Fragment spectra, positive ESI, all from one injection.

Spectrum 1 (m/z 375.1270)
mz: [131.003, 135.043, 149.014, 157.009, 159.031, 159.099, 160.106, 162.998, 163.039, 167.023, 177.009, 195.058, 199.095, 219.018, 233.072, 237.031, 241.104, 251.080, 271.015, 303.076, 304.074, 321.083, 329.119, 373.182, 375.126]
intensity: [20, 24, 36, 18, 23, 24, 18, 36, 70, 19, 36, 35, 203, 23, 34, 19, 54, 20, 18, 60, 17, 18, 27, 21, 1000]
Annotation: C14H24NaO10+; most likely C14H24O10 as [M+Na]+. No structure assigned. This scan alone may not settle the call. Retention time: 154 s.
Assigned peaks: 375.126 C14H24NaO10+ (precursor); 329.119 C13H22NaO8+ (loss of CH2O2); 241.104 C10H18NaO5+ (loss of C4H6O5); 199.095 C10H15O4+ (loss of C4H9NaO6); 163.039 C9H7O3+; 135.043 C8H7O2+

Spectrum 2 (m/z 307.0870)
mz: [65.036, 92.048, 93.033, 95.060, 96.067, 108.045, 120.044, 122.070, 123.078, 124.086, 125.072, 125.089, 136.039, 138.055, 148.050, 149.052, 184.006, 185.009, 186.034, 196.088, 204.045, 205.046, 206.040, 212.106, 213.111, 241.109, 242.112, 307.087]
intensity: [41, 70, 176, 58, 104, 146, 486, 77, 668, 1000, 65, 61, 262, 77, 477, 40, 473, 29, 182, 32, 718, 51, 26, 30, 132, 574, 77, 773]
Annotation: [M+H]+ of C13H14N4O3S, probably Cc1cc(C)nc(NS(=O)(=O)c2ccc(NC=O)cc2)n1. Likely class: Benzene and substituted derivatives. Retention time: 157 s.
Assigned peaks: 307.087 C13H15N4O3S+ (precursor); 241.109 C13H13N4O+ (loss of H2O2S); 204.045 C6H10N3O3S+ (loss of C7H5N); 184.006 C7H6NO3S+ (piece *S(=O)(=O)c1ccc(NC=O)cc1); 148.050 C7H6N3O+ (loss of C6H9NO2S); 138.055 C7H8NO2+ (loss of C6H7N3OS); 136.039 C7H6NO2+ (loss of C6H9N3OS); 125.072 C6H9N2O+ (loss of C7H6N2O2S); 124.086 C6H10N3+ (piece *Nc1nc(C)cc(C)n1); 123.078 C6H9N3+•; 122.070 C6H8N3+ (piece *Nc1nc(C)cc(C)n1); 120.044 C7H6NO+ (piece *c1ccc(NC=O)cc1); 108.045 C6H6NO+ (loss of C7H9N3O2S); 95.060 C5H7N2+; 93.033 C6H5O+
Ranked candidates for C13H14N4O3S [M+H]+: Cc1cc(C)nc(NS(=O)(=O)c2ccc(NC=O)cc2)n1, p=72%; none of these, p=28%

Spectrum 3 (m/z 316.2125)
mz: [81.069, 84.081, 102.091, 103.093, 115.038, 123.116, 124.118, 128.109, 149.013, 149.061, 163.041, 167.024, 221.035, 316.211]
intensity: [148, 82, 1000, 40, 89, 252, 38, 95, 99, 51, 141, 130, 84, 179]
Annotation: C16H30NO5+; most likely C16H29NO5 as [M+H]+. No structure assigned. This scan alone may not settle the call. Retention time: 134 s.
Assigned peaks: 316.211 C16H30NO5+ (precursor); 115.038 C5H7O3+; 102.091 C5H12NO+; 84.081 C5H10N+
Ranked candidates for C16H29NO5 [M+H]+: COC(=O)CCC(=O)OCCN1C(C)(C)CC(O)CC1(C)C, p=17%; COC(=O)CCC(=O)OC1CC(C)(C)N(CCO)C(C)(C)C1 (in silico), p=4%; none of these, p=79%

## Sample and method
Source given for the study: food metagenome
Mass spectrometer: maXis
Study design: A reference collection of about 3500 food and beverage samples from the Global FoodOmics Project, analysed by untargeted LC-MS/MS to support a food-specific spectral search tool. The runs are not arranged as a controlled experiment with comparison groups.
Material: food and beverage
Extract: ethanol
Method: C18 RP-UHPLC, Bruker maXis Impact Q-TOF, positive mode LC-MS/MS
Project: Global Foodomics dataset 3500
Repository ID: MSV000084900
